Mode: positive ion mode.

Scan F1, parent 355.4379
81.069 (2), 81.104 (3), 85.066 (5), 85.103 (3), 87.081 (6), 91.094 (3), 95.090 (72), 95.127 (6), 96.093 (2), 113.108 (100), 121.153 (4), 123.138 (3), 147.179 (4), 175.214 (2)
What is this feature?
By mass alone: 113.108 C6H13N2+, 85.066 C5H9O+. Observed at 6.0 min.

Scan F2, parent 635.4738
171.139 (97, C10H19O2+), 172.143 (9), 199.171 (4, C12H23O2+), 227.202 (100, C14H27O2+), 228.205 (14), 311.295 (3)
Best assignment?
Tentatively CCCCCCCCCCCC(=O)OCCOCCOCCOCCOCCOCCOCCOC(=O)CCCCCCC or a related isomer (C34H66O10, [M+H]+). Observed at 6.6 min.
Possible structures for C34H66O10 [M+H]+ (probability): 69% CCCCCCCCCCCC(=O)OCCOCCOCCOCCOCCOCCOCCOC(=O)CCCCCCC; 31% none of these

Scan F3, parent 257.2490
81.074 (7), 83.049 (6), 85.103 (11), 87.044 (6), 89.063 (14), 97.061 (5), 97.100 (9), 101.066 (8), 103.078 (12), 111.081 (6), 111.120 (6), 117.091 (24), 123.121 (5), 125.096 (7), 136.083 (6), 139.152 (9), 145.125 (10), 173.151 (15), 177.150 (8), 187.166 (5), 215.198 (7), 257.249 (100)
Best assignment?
C16H33O2+; most likely C16H32O2 as [M+H]+. No structure assigned. Observed at 6.6 min.

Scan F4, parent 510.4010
89.060 (3), 133.087 (2), 255.233 (100, C16H31O2+), 256.237 (17), 493.372 (3)
Best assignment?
Tentatively CCCCCCCCCCCCCC(=O)OCCOCCOCCOCCOCCOCCO or a related isomer (C26H52O8, [M+NH4]+). Likely class: Fatty Acyls. Observed at 5.3 min.
Possible structures for C26H52O8 [M+NH4]+ (probability): 60% CCCCCCCCCCCCCC(=O)OCCOCCOCCOCCOCCOCCO; 40% none of these

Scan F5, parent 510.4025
89.061 (3), 227.204 (6), 255.234 (100, C16H31O2+), 256.237 (17)
Identity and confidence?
Tentatively CCCCCCCCCCCCCC(=O)OCCOCCOCCOCCOCCOCCO or a related isomer (C26H52O8, [M+NH4]+). Likely class: Fatty Acyls. Observed at 5.3 min.
Possible structures for C26H52O8 [M+NH4]+ (probability): 58% CCCCCCCCCCCCCC(=O)OCCOCCOCCOCCOCCOCCO; 42% none of these

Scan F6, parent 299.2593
81.071 (21, C6H9+), 82.073 (10), 83.087 (32), 87.043 (9), 95.084 (24), 97.105 (15), 107.085 (9), 109.102 (27, C8H13+), 110.110 (11), 111.118 (21, C8H15+), 121.102 (15, C9H13+), 123.116 (19), 125.134 (15, C9H17+), 133.101 (16, C10H13+), 137.133 (9, C10H17+), 141.128 (100, C9H17O+), 147.120 (11), 149.133 (10, C11H17+), 175.151 (10), 235.242 (18, C17H31+), 245.226 (32, C18H29+), 253.256 (54), 254.258 (11), 263.236 (20, C18H31O+), 264.240 (11), 281.248 (15, C18H33O2+), 282.285 (12), 299.259 (61, precursor)
Annotation?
C18H35O3+; most likely C18H34O3 as [M+H]+. No structure assigned. Observed at 5.3 min.
Possible structures for C18H34O3 [M+H]+ (probability): 27% 10-Oxooctadecanoic acid, CCCCCCCCC(=O)CCCCCCCCC(=O)O; 6% FA 18:1+1O, CCCCCCCCC1OC1CCCCCCCC(=O)O; 67% none of these

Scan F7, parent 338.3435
80.064 (15), 81.069 (20, C6H9+), 83.085 (40, C6H11+), 86.057 (14), 86.098 (11, C5H12N+), 95.086 (41, C7H11+), 97.106 (17), 98.109 (17), 111.081 (11, C7H11O+), 111.121 (11), 114.091 (11, C6H12NO+), 121.108 (13), 123.117 (12, C9H15+), 125.136 (27), 128.108 (18, C7H14NO+), 135.119 (15), 139.117 (14), 156.174 (12, C10H22N+), 166.074 (12), 226.216 (14, C14H28NO+), 240.234 (22, C15H30NO+), 240.926 (13), 256.258 (12), 303.306 (31, C22H39+), 319.301 (14), 321.328 (15), 322.323 (27), 338.345 (100, precursor)
What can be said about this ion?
Ion formula probably C22H44NO+. Observed at 7.3 min.

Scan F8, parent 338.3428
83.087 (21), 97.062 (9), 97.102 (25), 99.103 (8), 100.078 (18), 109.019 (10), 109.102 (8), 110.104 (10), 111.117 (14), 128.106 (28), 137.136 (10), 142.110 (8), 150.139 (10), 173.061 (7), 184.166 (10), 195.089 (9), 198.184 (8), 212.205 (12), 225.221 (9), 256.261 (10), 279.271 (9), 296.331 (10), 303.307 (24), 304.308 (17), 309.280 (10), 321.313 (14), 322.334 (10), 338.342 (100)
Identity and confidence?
Ion formula probably C22H44NO+. Observed at 7.2 min.

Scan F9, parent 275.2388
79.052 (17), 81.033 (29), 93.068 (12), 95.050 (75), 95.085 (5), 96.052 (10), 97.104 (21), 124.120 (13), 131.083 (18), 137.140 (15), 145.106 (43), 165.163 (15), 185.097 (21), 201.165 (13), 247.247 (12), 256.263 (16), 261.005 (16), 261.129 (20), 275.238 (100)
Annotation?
Composition C19H31O+; not identified further. This scan alone may not settle the call. Observed at 5.4 min.

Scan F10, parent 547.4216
171.139 (90, C10H19O2+), 172.143 (10), 199.171 (5), 227.202 (100, C14H27O2+), 228.205 (14), 544.362 (2), 544.871 (2)
What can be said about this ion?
Tentatively CCCCCCCCCCCC(=O)OCCOCCOCCOCCOCCOC(=O)CCCCCCC or a related isomer (C30H58O8, [M+H]+). Likely class: Glycerolipids. Observed at 6.9 min.
Possible structures for C30H58O8 [M+H]+ (probability): 70% CCCCCCCCCCCC(=O)OCCOCCOCCOCCOCCOC(=O)CCCCCCC; 8% CCCCCCCCCCCC(=O)OCCOCCOCCOCCOCCOC(=O)C(CC)CCCC; 22% none of these

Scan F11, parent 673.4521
83.087 (1), 171.140 (10), 199.171 (3, C12H23O2+), 217.108 (1, C10H17O5+), 219.214 (1), 227.203 (8, C14H27O2+), 228.208 (1), 275.110 (1, C10H20NaO7+), 287.153 (1), 305.156 (1), 311.296 (4, C20H39O2+), 312.300 (2), 313.305 (1), 349.183 (1), 363.166 (6), 364.169 (1), 407.199 (3), 571.415 (1), 615.452 (6, C34H63O9+), 616.449 (2), 629.434 (1), 670.507 (1), 673.453 (100, precursor)
Best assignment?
Composition C34H66NaO11+; not identified further. Observed at 6.5 min.

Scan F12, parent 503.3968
171.139 (89, C10H19O2+), 172.144 (8), 199.175 (4), 227.201 (100, C14H27O2+), 228.206 (17)
What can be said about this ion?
Tentatively CCCCCCCCCCCC(=O)OCCOCCOCCOCCOC(=O)CCCCCCC or a related isomer (C28H54O7, [M+H]+). Observed at 7.1 min.
Possible structures for C28H54O7 [M+H]+ (probability): 67% CCCCCCCCCCCC(=O)OCCOCCOCCOCCOC(=O)CCCCCCC; 33% none of these

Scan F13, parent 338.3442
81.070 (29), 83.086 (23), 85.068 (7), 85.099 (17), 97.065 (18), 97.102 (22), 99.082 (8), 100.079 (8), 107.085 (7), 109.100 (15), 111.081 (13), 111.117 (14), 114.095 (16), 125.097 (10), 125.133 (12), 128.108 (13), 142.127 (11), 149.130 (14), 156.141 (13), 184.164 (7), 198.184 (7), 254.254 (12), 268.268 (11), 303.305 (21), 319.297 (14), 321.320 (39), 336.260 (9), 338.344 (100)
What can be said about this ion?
Ion formula probably C22H44NO+. Observed at 6.9 min.

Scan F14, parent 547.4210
171.139 (97, C10H19O2+), 172.144 (10), 227.202 (100, C14H27O2+), 228.206 (11), 255.234 (3), 311.296 (6, C20H39O2+), 544.357 (4), 544.864 (4)
Identity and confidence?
Tentatively CCCCCCCCCCCC(=O)OCCOCCOCCOCCOCCOC(=O)CCCCCCC or a related isomer (C30H58O8, [M+H]+). Observed at 6.9 min.
Possible structures for C30H58O8 [M+H]+ (probability): 70% CCCCCCCCCCCC(=O)OCCOCCOCCOCCOCCOC(=O)CCCCCCC; 8% CCCCCCCCCCCC(=O)OCCOCCOCCOCCOCCOC(=O)C(CC)CCCC; 22% none of these

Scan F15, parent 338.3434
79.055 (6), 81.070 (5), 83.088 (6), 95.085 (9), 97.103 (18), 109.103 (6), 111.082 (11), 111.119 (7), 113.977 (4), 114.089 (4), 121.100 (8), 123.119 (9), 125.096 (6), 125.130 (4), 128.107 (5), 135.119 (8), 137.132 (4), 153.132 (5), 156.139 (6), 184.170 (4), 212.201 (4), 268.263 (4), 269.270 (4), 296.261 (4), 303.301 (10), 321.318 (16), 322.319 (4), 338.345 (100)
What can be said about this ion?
Tentatively the lipid FA 22:1 amide (C22H43NO, [M+H]+). Observed at 6.8 min.

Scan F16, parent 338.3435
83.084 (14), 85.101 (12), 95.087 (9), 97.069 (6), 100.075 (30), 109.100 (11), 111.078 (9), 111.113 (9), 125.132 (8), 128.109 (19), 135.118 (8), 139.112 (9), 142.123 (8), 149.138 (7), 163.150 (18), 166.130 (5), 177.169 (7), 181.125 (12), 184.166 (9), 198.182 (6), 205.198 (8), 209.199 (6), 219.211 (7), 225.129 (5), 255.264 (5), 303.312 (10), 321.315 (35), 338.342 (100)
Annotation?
Tentatively the lipid FA 22:1 amide (C22H43NO, [M+H]+). Observed at 6.9 min.

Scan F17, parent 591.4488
117.090 (2), 171.139 (90, C10H19O2+), 172.141 (6), 227.203 (100, C14H27O2+), 228.205 (13), 588.392 (2)
Which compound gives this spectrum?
[M+H]+ of C32H62O9; probably CCCCCCCCCCCC(=O)OCCOCCOCCOCCOCCOCCOC(=O)CCCCCCC or a near isomer. Observed at 6.8 min.
Possible structures for C32H62O9 [M+H]+ (probability): 73% CCCCCCCCCCCC(=O)OCCOCCOCCOCCOCCOCCOC(=O)CCCCCCC; 3% CCCCCCCCCCCC(=O)OCCOCCOCCOCCOCCOCCOC(=O)C(CC)CCCC; 24% none of these

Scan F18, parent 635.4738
171.139 (100, C10H19O2+), 172.143 (9), 199.171 (22, C12H23O2+), 200.175 (3), 227.202 (97, C14H27O2+), 228.204 (12), 311.296 (11, C20H39O2+), 632.424 (4), 633.420 (2)
Best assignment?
Tentatively CCCCCCCCCCCC(=O)OCCOCCOCCOCCOCCOCCOCCOC(=O)CCCCCCC or a related isomer (C34H66O10, [M+H]+). Observed at 6.6 min.
Possible structures for C34H66O10 [M+H]+ (probability): 69% CCCCCCCCCCCC(=O)OCCOCCOCCOCCOCCOCCOCCOC(=O)CCCCCCC; 31% none of these

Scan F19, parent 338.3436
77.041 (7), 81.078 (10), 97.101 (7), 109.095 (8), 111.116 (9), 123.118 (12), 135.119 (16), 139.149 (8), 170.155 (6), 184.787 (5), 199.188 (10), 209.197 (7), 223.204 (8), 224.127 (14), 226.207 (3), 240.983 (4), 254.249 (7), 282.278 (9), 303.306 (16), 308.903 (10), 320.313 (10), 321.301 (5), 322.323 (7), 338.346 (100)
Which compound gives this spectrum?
Precursor loses H2O + NH3 to 303.306. By mass alone: 170.155 C10H20NO+, 139.149 C10H19+, 123.118 C9H15+, 111.116 C8H15+, 97.101 C7H13+. Observed at 7.2 min.

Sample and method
Species: Homo sapiens
Mass spectrometer: maXis
Material: feces (swab extract)
Extract: 90% ethanol-water
Dataset: AMG Veg 500 09222016
Repository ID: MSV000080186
